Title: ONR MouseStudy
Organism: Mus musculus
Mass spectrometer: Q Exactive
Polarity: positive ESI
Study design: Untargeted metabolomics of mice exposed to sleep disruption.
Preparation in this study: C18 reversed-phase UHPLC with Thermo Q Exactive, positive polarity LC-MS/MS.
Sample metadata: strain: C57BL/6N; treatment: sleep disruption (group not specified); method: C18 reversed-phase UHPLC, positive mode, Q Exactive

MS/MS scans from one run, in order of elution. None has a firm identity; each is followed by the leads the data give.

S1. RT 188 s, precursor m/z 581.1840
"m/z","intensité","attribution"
"257.0807","999","C15H13O4+"
"85.0286","568","C4H5O2+"
"71.0494","368","C4H7O+"
"258.0847","177",""
"129.0547","136","C6H9O3+"
"131.0491","56","C9H7O+"
"153.0187","53","C7H5O4+"
"345.7516","36",""
"158.0592","32",""
"77.0564","31",""
Call: Best ion formula, uncertain: C27H33O14+. Another ion of the same compound would help confirm this. (p = 0.72)

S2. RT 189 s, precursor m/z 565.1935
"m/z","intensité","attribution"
"257.0809","999","C15H13O4+"
"85.0286","503","C4H5O2+"
"71.0494","419","C4H7O+"
"258.0852","179",""
"129.0550","113","C6H9O3+"
"153.0182","95","C7H5O4+"
"313.6811","64",""
"90.9764","62",""
"367.7519","54",""
"340.0548","50",""
Call: Tentatively CC1OC(OCC2OC(Oc3cc(O)c4c(c3)OC(c3ccccc3)CC4=O)C(O)C(O)C2O)C(O)C(O)C1O or a related isomer (C27H32O13, [M+H]+). (p = 0.52).
Possible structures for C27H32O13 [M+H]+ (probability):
- 0.33 CC1OC(OCC2OC(Oc3cc(O)c4c(c3)OC(c3ccccc3)CC4=O)C(O)C(O)C2O)C(O)C(O)C1O
- 0.11 Pinocembrin 7-rhamnosylglucoside, CC1OC(OC2C(Oc3cc(O)c4c(c3)OC(c3ccccc3)CC4=O)OC(CO)C(O)C2O)C(O)C(O)C1O
- 0.56 not listed

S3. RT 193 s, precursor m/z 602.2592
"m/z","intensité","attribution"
"153.0548","999","C8H9O3+"
"325.1053","618",""
"357.1338","409","C20H21O6+"
"111.0443","140","C6H7O2+"
"151.0392","115","C8H7O3+"
"597.3129","80",""
"251.1035","80",""
"151.0748","76","C9H11O2+"
"326.1113","74",""
"98.8703","67",""
Call: Ion C31H40NO11+, likely [M+NH4]+ of C31H36O11; structure open. This scan alone may not settle the call. (p = 0.92).
Possible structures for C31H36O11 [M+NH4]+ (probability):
- 0.17 buddlenol B, COc1cc(C(O)C(CO)Oc2c(OC)cc(C3Oc4c(OC)cc(C=CCO)cc4C3CO)cc2OC)ccc1O
- 0.04 COC1=CC2(C=C(OC)C1=O)C(CO)C(c1ccc(O)c(OC)c1)OC2C(CO)Oc1ccc(C=CCO)cc1OC
- 0.03 Hedyotol C, COc1cc(C(O)C(CO)Oc2c(OC)cc(C3OCC4C(c5ccc(O)c(OC)c5)OCC34)cc2OC)ccc1O
- 0.76 not listed

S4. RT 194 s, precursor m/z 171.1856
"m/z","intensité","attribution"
"100.1121","999","C6H14N+ loss of C4H9N"
"142.1465","741",""
"89.0710","419",""
"130.0611","243",""
"148.9769","231",""
"88.9526","220",""
"72.0447","216",""
"113.1073","169","C6H13N2+ loss of C4H10"
"171.1858","141","precursor"
"72.0810","90","C4H10N+ loss of C6H13N"
Call: Ion C10H23N2+, likely [M+H]+ of C10H22N2; structure open. (p = 0.87).
Possible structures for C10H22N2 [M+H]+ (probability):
- 0.17 N,N,N',N'-tetraethylethene-1,2-diamine, CCN(C=CN(CC)CC)CC
- 0.83 not listed

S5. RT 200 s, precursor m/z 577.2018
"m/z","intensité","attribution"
"577.2040","999","precursor"
"107.0489","296","C7H7O+"
"271.0968","83","C16H15O4+"
"328.9448","81",""
Call: Best ion formula, uncertain: C30H34NaO10+. Another ion of the same compound would help confirm this. (p = 0.78)

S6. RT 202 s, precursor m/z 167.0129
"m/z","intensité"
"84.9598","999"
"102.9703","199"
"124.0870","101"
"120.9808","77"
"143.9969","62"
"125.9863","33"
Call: Reads as inorganic or metal-containing ion. (p = 0.80)

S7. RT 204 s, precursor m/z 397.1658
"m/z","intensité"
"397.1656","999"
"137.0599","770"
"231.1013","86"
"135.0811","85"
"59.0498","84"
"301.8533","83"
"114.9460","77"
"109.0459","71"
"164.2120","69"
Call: Fragments with one fitting formula: 135.0811 C9H11O+, 59.0498 C3H7O+. Tentative formulas, best first: C23H25O6+ 0.18. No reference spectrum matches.

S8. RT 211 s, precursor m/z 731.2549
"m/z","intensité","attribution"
"165.0547","999","C9H9O3+"
"121.0648","506","C8H9O+"
"151.0391","145","C8H7O3+"
"166.0580","86",""
"477.1536","38",""
"95.0492","38",""
"193.0493","33",""
"175.0386","27",""
"122.0680","27",""
"313.1050","20",""
Call: Best ion formula, uncertain: C36H43O16+. (p = 0.69)

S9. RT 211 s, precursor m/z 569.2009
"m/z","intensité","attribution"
"165.0546","999","C9H9O3+"
"121.0648","847","C8H9O+"
"151.0390","267","C8H7O3+"
"166.0584","89",""
"95.0493","75","C6H7O+"
"193.0499","64","C10H9O4+"
"122.0685","59",""
"91.9259","34",""
"175.0388","32",""
"137.0596","27",""
Call: Best ion formula, uncertain: C30H33O11+. (p = 0.82)

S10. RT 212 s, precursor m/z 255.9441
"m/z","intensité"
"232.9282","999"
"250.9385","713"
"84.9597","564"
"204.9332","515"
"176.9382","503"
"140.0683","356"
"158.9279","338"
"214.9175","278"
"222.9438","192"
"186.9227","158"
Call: Reads as inorganic or metal-containing ion. (p = 0.80)

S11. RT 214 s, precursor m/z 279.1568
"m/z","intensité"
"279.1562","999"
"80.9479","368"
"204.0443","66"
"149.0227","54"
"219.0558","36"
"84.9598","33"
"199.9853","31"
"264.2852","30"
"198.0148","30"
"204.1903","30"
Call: Composition C14H24NaO4+; not identified further. Another ion of the same compound would help confirm this.

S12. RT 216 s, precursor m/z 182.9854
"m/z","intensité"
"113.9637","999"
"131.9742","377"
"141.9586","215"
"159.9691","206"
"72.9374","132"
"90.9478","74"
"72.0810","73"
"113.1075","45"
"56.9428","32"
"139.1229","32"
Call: Reads as inorganic or metal-containing ion. (p = 0.80)

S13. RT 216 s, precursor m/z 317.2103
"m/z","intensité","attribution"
"317.2106","999","precursor"
"209.1162","461",""
"123.1165","245","C9H15+ loss of C11H14O3"
"271.2062","142","C19H27O+ loss of CH2O2"
"163.1115","138","C11H15O+ loss of C9H14O2"
"253.1951","126","C19H25+ loss of CH2O2 + H2O"
"147.1169","116","C11H15+ loss of C9H14O3"
"105.0699","104","C8H9+"
"299.2018","92","C20H27O2+ loss of H2O"
"272.2080","91",""
Call: Ion C20H29O3+, likely [M+H]+ of C20H28O3; structure open. (p = 0.91).
Possible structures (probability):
- 0.11 CC1=CC23CCC4C(C)(C(=O)O)CCCC4(C)C2CC1C(=O)C3 as [M+H]+
- 0.10 C=C1C(=O)C23CCC4C(C)(C(=O)O)CCCC4(C)C2CCC1C3 as [M+H]+
- 0.10 C=C1C(=O)C23CCC1CC2C1(C)CCCC(C)(C(=O)O)C1CC3 as [M+H]+
- 0.10 CC(C)C1(O)C=C2C(=O)CC3C(C)(C(=O)O)CCCC3(C)C2CC1 as [M+H-H2O]+
- 0.03 CC1(C(=O)O)CCCC2(C)C3CCC4=CCOC4CC3=CCC12 as [M+H]+
- 0.56 not listed

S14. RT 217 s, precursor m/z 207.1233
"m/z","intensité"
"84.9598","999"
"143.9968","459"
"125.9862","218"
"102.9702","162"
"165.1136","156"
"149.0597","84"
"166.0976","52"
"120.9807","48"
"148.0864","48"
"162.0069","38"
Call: Best ion formula, uncertain: C10H15N4O+. The call may need more than this one scan. Some main peaks are unassigned, so the spectrum may be mixed.

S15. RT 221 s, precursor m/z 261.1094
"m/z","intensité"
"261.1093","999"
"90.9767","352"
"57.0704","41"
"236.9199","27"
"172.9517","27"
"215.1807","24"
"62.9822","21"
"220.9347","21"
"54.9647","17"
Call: Reads as inorganic or metal-containing ion. (p = 0.80)
